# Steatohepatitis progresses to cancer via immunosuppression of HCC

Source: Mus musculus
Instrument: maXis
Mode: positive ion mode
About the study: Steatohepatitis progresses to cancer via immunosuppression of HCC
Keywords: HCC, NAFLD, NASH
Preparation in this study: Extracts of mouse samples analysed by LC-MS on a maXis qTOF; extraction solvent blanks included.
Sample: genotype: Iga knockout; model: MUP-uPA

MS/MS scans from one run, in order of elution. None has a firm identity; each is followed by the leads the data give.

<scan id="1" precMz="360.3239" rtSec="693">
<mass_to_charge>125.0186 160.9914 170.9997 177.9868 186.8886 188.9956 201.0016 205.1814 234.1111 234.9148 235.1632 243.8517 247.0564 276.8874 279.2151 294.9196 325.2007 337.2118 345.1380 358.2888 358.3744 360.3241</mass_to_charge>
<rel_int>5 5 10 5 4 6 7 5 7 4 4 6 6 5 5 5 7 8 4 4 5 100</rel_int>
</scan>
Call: Ion formula C22H43NNaO+; adduct and structure open. Another ion of the same compound would help confirm this.

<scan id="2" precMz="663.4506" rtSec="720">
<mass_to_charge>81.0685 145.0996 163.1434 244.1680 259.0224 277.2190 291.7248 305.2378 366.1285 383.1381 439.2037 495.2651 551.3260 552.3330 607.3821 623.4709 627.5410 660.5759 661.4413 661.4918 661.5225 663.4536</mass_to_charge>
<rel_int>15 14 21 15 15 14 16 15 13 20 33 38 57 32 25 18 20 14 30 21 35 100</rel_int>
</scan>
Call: Tentatively Tris(2,4-di-tert-butylphenyl)phosphate, CC(C)(C)c1ccc(OP(=O)(Oc2ccc(C(C)(C)C)cc2C(C)(C)C)Oc2ccc(C(C)(C)C)cc2C(C)(C)C)c(C(C)(C)C)c1 or a related isomer (C42H63O4P, [M+H]+).

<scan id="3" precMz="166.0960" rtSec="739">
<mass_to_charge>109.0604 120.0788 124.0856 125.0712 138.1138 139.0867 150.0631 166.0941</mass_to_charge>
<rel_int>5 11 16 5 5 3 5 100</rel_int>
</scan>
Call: Losses from the precursor: C2H2O to 124.0856. By mass alone: 125.0712 C6H9N2O+.

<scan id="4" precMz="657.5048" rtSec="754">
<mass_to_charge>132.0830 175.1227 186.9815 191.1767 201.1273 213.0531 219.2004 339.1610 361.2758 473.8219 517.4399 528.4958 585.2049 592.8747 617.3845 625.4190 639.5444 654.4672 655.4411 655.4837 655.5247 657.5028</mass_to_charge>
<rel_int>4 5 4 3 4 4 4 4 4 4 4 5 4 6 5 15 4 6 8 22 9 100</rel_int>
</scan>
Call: Tentative composition C39H70NaO6+. A better scan would help confirm this.

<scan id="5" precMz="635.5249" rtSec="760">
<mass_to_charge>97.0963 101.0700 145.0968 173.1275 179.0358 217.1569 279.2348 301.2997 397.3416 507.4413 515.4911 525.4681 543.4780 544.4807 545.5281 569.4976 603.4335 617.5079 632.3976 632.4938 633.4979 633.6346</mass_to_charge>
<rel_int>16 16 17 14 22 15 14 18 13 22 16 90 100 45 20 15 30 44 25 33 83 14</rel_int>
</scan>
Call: Tentative composition C39H71O6+. Some main peaks are unassigned, so the spectrum may be mixed.

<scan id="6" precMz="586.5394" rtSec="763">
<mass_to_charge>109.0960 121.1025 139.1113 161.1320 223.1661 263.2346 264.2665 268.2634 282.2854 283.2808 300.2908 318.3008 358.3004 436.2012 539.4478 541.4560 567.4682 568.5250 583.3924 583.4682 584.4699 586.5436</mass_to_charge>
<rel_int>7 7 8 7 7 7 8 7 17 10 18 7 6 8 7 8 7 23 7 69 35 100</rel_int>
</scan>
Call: Tentative composition C35H72NO5+.

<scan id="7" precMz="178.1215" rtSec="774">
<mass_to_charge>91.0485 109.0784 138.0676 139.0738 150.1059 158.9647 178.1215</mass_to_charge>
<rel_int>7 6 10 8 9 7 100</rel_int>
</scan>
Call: Tentative composition C11H16NO+. A better scan would help confirm this.

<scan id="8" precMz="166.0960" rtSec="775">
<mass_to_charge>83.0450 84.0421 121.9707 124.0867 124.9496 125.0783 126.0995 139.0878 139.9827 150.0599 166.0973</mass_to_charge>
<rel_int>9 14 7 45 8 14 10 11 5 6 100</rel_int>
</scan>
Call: Tentative composition C8H12N3O+. A better scan would help confirm this.
